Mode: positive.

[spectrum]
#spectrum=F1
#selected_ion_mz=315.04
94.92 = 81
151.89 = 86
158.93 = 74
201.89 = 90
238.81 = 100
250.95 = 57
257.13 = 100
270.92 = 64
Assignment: Likely inorganic or metal-containing ion. Retention time: 64 s.

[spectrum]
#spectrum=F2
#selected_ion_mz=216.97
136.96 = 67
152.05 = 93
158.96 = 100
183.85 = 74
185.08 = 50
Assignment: Likely inorganic or metal-containing ion. Retention time: 379 s.

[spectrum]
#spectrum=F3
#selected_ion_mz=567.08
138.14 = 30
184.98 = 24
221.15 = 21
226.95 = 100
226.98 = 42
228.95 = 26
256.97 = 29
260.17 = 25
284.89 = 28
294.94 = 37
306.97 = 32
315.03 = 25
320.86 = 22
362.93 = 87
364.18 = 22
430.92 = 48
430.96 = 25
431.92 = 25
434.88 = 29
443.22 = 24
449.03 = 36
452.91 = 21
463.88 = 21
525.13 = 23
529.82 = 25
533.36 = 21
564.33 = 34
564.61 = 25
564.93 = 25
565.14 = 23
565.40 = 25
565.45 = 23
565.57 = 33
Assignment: Likely inorganic or metal-containing ion. Retention time: 550 s.

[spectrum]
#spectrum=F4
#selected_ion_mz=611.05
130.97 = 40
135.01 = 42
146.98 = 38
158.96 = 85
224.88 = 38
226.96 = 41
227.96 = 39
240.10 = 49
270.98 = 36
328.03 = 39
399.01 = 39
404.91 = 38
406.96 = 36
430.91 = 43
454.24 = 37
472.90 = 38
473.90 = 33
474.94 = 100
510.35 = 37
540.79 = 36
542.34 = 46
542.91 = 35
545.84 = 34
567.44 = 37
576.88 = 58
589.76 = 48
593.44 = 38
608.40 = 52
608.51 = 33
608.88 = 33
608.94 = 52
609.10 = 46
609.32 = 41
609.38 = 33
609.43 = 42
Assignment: Likely inorganic or metal-containing ion. Retention time: 557 s.

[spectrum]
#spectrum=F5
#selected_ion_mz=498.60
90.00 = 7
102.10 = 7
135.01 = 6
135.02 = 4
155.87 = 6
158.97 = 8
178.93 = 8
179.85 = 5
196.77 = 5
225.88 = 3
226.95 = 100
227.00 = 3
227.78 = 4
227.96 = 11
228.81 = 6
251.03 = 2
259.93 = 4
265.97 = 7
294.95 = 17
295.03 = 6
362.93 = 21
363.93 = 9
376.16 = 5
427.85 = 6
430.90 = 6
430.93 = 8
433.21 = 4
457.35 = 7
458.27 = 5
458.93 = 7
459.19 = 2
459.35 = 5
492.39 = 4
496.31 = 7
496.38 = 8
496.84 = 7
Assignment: Likely inorganic or metal-containing ion. Retention time: 563 s.

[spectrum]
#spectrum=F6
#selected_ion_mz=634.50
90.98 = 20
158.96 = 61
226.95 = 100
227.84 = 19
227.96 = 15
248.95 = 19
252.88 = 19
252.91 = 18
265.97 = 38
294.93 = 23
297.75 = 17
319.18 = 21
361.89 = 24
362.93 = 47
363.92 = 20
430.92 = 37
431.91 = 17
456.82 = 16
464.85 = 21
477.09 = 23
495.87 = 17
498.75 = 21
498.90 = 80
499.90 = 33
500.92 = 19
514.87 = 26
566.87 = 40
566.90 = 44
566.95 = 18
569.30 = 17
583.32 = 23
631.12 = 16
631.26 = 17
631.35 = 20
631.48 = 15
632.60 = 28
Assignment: Likely inorganic or metal-containing ion. Retention time: 566 s.

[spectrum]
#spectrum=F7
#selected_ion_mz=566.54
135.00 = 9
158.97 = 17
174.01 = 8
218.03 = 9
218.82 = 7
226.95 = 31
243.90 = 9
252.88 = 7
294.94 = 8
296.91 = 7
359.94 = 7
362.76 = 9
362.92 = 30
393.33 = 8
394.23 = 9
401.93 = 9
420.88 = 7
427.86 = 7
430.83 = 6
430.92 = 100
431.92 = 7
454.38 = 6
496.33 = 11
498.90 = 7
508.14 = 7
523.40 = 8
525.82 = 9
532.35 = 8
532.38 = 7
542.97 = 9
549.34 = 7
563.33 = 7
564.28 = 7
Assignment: Likely inorganic or metal-containing ion. Retention time: 579 s.

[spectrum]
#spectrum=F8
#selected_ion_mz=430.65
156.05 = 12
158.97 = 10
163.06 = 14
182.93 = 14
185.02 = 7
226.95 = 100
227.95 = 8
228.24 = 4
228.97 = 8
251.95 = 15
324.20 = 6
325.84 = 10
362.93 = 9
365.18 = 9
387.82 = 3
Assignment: Likely inorganic or metal-containing ion. Retention time: 606 s.

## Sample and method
Organism or sample type: Homo sapiens
MS platform: maXis
Study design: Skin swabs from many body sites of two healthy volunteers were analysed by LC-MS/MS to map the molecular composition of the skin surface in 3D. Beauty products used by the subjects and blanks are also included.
Clinical group: healthy
Method: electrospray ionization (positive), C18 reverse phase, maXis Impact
Extract: ethanol-water (1:1)
Material: skin swab
Data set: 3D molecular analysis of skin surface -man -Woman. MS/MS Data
